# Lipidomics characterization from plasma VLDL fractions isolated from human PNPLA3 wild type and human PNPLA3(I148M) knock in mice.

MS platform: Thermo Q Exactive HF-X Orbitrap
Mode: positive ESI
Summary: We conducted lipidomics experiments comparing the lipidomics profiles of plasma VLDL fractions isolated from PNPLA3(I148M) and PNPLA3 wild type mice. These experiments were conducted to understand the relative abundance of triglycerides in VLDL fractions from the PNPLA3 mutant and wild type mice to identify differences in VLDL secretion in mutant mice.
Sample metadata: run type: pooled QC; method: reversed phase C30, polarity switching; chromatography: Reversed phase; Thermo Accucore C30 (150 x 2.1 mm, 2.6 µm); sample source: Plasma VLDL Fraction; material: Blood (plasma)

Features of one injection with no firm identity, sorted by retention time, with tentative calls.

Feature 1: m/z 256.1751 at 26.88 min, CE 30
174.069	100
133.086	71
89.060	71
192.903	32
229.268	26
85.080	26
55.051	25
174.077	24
Ion formula C10H26NO6+; adduct and structure open. This ion alone may not settle the call. The spectrum may be mixed.

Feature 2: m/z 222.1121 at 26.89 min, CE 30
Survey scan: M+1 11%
222.113	100	C12H16NO3+ precursor
178.122	50	C11H16NO+ (CO2 lost)
58.066	40	C3H8N+ (C9H8O3 lost)
119.049	36	C8H7O+ (C4H9NO2 lost)
54.940	24
174.801	22
153.857	21
151.094	21
Ion formula probably C12H16NO3+. Estimated probability 0.88.

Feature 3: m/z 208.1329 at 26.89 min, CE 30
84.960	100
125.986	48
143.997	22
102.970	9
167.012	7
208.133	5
Ion formula probably C12H18NO2+. The call may need more than this one scan. Some main peaks are unassigned, so the spectrum may be mixed. The spectrum may be mixed.

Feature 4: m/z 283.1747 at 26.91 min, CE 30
89.060	100	C4H9O2+ (C8H18O5 lost)
133.086	50	C6H13O3+ (C6H14O4 lost)
183.183	29
219.277	26
Tentatively Hexaethylene glycol, OCCOCCOCCOCCOCCOCCO (C12H26O7, [M+H]+). Estimated probability 0.60. The spectrum may be mixed.
Structure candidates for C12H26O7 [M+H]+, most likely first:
Hexaethylene glycol, OCCOCCOCCOCCOCCOCCO (0.60)
something else (0.40)

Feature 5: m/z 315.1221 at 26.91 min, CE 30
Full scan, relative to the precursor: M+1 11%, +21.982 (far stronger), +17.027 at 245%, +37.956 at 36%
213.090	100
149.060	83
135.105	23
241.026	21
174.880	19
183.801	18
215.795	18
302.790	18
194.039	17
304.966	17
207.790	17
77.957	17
Ion formula probably C18H19O5+. This scan alone may not settle the call.

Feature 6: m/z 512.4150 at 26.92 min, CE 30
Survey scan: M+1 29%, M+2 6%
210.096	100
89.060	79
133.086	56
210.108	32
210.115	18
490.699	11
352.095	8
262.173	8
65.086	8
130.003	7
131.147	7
Ion formula probably C26H58NO8+. This scan alone may not settle the call.

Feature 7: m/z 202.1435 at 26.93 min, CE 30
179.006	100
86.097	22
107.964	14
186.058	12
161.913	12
Ion formula probably C10H20NO3+. Some main peaks are unassigned, so the spectrum may be mixed. The spectrum may be mixed.

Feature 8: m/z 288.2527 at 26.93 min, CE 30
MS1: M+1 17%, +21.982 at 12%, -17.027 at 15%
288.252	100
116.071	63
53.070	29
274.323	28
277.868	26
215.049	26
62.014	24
Ion formula C16H34NO3+; adduct and structure open.

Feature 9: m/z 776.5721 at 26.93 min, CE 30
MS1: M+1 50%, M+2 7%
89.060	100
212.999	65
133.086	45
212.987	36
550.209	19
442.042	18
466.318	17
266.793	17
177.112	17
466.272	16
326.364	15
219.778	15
Ion formula probably C38H82NO14+. The call may need more than this one scan.

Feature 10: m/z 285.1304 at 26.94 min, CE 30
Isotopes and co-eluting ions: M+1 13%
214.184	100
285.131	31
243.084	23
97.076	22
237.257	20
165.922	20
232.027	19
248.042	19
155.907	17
Losses from the precursor: C3H6 to 243.084. Small ions: 97.076 C5H9N2+.

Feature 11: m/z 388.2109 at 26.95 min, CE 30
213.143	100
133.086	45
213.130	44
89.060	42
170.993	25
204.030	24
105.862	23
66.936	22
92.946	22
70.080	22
Small ions: 133.086 C6H13O3+, 89.060 C4H9O2+. Often a marker: 133.086 (polyethylene glycol unit), 89.060 (polyethylene glycol unit); isomers are possible. The spectrum may be mixed.

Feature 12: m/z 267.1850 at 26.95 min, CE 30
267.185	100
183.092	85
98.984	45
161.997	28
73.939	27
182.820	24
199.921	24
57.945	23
Ion formula probably C18H23N2+. The spectrum may be mixed.

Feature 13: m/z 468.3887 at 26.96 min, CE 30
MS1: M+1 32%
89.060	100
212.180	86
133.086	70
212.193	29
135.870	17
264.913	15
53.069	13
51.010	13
Small ions: 133.086 C6H13O3+, 89.060 C4H9O2+. Often a marker: 133.086 (polyethylene glycol unit), 89.060 (polyethylene glycol unit); isomers are possible.

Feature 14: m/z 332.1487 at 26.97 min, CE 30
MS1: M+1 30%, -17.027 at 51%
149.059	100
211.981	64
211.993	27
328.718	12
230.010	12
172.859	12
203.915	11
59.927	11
Ion formula probably C18H22NO5+. Some main peaks are unassigned, so the spectrum may be mixed.

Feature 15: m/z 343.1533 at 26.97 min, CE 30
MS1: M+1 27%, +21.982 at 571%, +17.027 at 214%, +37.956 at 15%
163.075	100	C10H11O2+ (C10H12O3 lost)
105.034	55	C7H5O+
227.123	33
129.828	30
231.959	29
160.807	29
100.875	28
Tentatively Di(propylene glycol) dibenzoate, CC(COCC(C)OC(=O)c1ccccc1)OC(=O)c1ccccc1 (C20H22O5, [M+H]+). Estimated probability 0.51.
Structure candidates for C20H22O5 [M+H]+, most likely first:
Di(propylene glycol) dibenzoate, CC(COCC(C)OC(=O)c1ccccc1)OC(=O)c1ccccc1 (0.51)
2-(2-benzoyloxypropoxy)propyl benzoate, CC(COC(=O)c1ccccc1)OCC(C)OC(=O)c1ccccc1 (0.22)
3-(3-benzoyloxypropoxy)propyl benzoate, O=C(OCCCOCCCOC(=O)c1ccccc1)c1ccccc1 (0.10)
something else (0.17)

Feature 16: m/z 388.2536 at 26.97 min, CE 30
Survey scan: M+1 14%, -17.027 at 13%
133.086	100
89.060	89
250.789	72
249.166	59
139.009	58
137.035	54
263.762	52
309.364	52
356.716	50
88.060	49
Likely Octaethylene glycol, OCCOCCOCCOCCOCCOCCOCCOCCO (C16H34O9, [M+NH4]+). Some main peaks are unassigned, so the spectrum may be mixed.

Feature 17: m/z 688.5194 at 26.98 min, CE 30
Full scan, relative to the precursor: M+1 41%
89.060	100	C4H9O2+
211.882	70
133.086	52	C6H13O3+
682.633	10
60.054	9
128.089	8
596.040	8
252.243	8
232.255	8
154.101	8
Ion formula probably C34H74NO12+. Estimated probability 0.57.
Structure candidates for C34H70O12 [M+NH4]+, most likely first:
CCCCCCCCCCCCOCCOCCOCCOCCOCCOCCOCCOCCOCCOCCOCCO (0.22)
CCCCCCCOCCOCCOCCOCCOCCOCCOCCOCCOCCOCCOCCOCCCCC (0.04)
CCCCCCOCCOCCOCCOCCOCCOCCOCCOCCOCCOCCOCCOCCCCCC (0.03)
something else (0.71)

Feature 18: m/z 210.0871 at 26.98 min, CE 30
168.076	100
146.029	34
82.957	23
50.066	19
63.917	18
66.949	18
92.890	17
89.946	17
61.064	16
Losses from the precursor: C2H2O to 168.076. Small ions: 168.076 C7H10N3O2+. The spectrum may be mixed.

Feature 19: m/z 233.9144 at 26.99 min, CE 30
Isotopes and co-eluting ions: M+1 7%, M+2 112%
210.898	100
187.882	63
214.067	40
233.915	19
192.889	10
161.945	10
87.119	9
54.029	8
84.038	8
Likely inorganic or metal-containing ion. This scan alone may not settle the call. Estimated probability 0.78.

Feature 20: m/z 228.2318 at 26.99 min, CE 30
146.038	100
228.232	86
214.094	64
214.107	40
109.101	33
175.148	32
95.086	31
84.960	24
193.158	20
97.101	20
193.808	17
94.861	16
Ion formula probably C14H30NO+. The call may need more than this one scan. Some main peaks are unassigned, so the spectrum may be mixed. The spectrum may be mixed.

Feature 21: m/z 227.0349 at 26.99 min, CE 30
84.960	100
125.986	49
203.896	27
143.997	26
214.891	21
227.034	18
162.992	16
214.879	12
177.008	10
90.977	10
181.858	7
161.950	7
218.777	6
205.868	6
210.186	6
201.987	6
Likely inorganic or metal-containing ion. Estimated probability 0.80. The spectrum may be mixed.

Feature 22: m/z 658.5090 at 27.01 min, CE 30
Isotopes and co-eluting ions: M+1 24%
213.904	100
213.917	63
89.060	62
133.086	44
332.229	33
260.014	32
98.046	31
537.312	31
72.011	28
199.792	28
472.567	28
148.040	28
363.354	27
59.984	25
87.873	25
Small ions: 133.086 C6H13O3+, 89.060 C4H9O2+. Often a marker: 133.086 (polyethylene glycol unit), 89.060 (polyethylene glycol unit); isomers are possible.
